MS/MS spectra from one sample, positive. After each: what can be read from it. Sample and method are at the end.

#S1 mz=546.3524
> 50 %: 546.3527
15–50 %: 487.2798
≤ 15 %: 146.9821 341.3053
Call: Likely the lipid LPC 18:0 (C26H54NO7P, [M+Na]+). Eluted at 136 s.
Annotated peaks: 546.3527: C26H54NNaO7P+ precursor | 487.2798: C23H45NaO7P+ (loss of C3H9N) | 341.3053: C21H41O3+ | 146.9821: C2H5NaO4P+

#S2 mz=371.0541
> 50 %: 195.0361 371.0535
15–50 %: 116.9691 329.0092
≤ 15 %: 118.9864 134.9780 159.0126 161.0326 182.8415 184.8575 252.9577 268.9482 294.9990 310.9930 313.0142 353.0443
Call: Reads as metal adduct ion. Eluted at 130 s.

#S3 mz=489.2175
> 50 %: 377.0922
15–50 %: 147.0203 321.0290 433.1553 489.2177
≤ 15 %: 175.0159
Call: Tentative composition C23H39O7P2+. Another ion of the same compound would help confirm this. Eluted at 125 s.
Annotated peaks: 489.2177: C23H39O7P2+ precursor | 433.1553: C19H31O7P2+ (loss of C4H8) | 377.0922: C15H23O7P2+ (loss of C8H16) | 321.0290: C11H15O7P2+ (loss of C12H24) | 175.0159: C6H8O4P+ | 147.0203: C5H8O3P+

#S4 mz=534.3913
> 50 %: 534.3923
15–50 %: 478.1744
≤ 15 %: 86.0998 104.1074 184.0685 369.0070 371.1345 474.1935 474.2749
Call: Composition C28H57NO6P+; not identified further. Eluted at 141 s.

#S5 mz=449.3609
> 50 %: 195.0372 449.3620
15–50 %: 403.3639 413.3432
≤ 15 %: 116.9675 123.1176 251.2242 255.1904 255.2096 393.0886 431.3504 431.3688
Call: Tentative composition C28H49O4+. A better scan would help confirm this. Eluted at 131 s.

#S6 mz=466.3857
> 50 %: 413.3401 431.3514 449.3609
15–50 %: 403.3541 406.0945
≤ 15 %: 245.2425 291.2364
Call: A weak lead: FA 28:4;O2, C28H48O4, [M+NH4]+. Eluted at 136 s.
Annotated peaks: 449.3609: C28H49O4+ (loss of NH3) | 431.3514: C28H47O3+ (loss of H2O + NH3) | 413.3401: C28H45O2+ (loss of 2 H2O + NH3)

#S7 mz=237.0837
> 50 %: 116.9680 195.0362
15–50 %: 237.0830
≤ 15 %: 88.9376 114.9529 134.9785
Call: Likely calcium adduct ion: CaC8H21O3S+. Eluted at 137 s.

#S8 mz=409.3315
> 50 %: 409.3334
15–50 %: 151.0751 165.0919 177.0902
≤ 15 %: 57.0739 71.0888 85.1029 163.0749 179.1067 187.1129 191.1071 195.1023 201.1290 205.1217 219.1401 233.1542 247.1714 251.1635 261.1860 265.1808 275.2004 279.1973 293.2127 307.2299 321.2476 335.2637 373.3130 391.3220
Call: Tentative composition C25H45O4+. A better scan would help confirm this. Eluted at 120 s.
Annotated peaks: 409.3334: C25H45O4+ precursor | 391.3220: C25H43O3+ (loss of H2O) | 293.2127: C18H29O3+ (loss of C7H16O) | 265.1808: C16H25O3+ (loss of C9H20O) | 251.1635: C15H23O3+ (loss of C10H22O) | 205.1217: C13H17O2+ | 195.1023: C11H15O3+ | 191.1071: C12H15O2+ | 187.1129: C13H15O+ | 179.1067: C11H15O2+ | 177.0902: C11H13O2+ | 165.0919: C10H13O2+ | 163.0749: C10H11O2+ | 151.0751: C9H11O2+

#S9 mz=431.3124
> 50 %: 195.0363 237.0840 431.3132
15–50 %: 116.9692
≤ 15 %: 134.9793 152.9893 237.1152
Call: Tentative composition C25H44NaO4+. Another ion of the same compound would help confirm this. Much of the strong signal is not assigned to this ion. Eluted at 120 s.

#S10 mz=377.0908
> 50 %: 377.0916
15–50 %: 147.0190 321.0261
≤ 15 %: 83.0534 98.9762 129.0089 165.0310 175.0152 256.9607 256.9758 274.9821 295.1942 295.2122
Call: Likely iron adduct ion: FeC17H23NO5+. Eluted at 130 s.

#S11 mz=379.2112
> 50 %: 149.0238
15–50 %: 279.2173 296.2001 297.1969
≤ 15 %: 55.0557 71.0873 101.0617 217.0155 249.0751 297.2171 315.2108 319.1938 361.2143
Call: C21H31O6+; most likely C21H30O6 as [M+H]+. No structure assigned. A better scan would help confirm this. Eluted at 133 s.
Annotated peaks: 296.2001: C17H28O4+• | 249.0751: C13H13O5+ (loss of C8H18O) | 149.0238: C8H5O3+

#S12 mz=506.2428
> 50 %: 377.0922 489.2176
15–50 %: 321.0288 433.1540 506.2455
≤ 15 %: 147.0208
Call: C23H42NO7P2+; most likely C23H38O7P2 as [M+NH4]+. No structure assigned. Eluted at 125 s.
Chance of each structure for C23H38O7P2 [M+NH4]+: CC(C)(C)c1cc(C(C)(C)C)c(OP2OCC3(CO2)COP(=O)(O)OC3)c(C(C)(C)C)c1 (in silico): 0.18 | other: 0.82
Annotated peaks: 506.2455: C23H42NO7P2+ precursor | 489.2176: C23H39O7P2+ (loss of NH3) | 433.1540: C19H31O7P2+ (loss of C4H11N) | 377.0922: C15H23O7P2+ (loss of C8H19N) | 321.0288: C11H15O7P2+ (loss of C12H27N) | 147.0208: C5H8O3P+

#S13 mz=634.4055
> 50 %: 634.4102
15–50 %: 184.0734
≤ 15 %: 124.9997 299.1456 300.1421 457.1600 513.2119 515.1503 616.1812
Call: A weak lead: PC 24:2;O, C32H60NO9P, [M+H]+. A better scan would help confirm this. Eluted at 114 s.
Annotated peaks: 634.4102: C32H61NO9P+ precursor | 184.0734: C5H15NO4P+ | 124.9997: C2H6O4P+

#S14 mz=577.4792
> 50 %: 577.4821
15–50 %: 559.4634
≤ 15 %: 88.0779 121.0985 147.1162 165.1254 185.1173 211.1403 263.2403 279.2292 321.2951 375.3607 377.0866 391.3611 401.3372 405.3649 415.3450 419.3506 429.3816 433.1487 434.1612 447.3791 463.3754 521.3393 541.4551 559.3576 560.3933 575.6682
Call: Tentative composition C36H65O5+. A better scan would help confirm this. Eluted at 126 s.

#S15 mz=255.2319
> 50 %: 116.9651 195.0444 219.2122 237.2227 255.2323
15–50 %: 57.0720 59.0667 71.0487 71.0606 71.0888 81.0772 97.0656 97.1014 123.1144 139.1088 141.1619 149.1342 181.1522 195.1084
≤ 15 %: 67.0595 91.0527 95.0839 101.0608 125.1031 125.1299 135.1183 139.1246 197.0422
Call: C16H31O2+; most likely C16H30O2 as [M+H]+. No structure assigned. Much of the strong signal is not assigned to this ion. Eluted at 130 s.

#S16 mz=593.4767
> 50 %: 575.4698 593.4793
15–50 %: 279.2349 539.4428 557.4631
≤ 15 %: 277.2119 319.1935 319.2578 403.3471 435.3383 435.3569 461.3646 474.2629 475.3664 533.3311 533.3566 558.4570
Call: Tentative composition C36H65O6+. The call may need more than this one scan. Eluted at 116 s.

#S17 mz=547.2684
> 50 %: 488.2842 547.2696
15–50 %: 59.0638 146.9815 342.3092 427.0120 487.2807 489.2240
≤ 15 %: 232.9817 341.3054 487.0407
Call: Tentative composition C25H45N2O7P2+. Another ion of the same compound would help confirm this. Eluted at 134 s.

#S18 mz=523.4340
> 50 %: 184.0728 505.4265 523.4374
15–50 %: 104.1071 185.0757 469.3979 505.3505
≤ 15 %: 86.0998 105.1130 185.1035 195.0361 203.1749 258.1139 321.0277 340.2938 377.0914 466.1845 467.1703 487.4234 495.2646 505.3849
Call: Fragments with one fitting formula: 105.1130 C3H13N4+, 104.1071 C5H14NO+. Often a marker: 104.1071 (choline); isomers are possible. Eluted at 126 s.

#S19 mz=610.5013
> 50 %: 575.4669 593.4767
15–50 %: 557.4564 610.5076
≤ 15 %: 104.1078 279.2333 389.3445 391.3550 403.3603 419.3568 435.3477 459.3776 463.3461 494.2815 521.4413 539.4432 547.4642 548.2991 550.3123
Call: Mass differences fit NH3 to 593.4767, H2O + NH3 to 575.4669. Eluted at 118 s.

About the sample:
Species named by the depositors: Homo sapiens/Rattus norvegicus
Method: QTOF positive mode
Dataset: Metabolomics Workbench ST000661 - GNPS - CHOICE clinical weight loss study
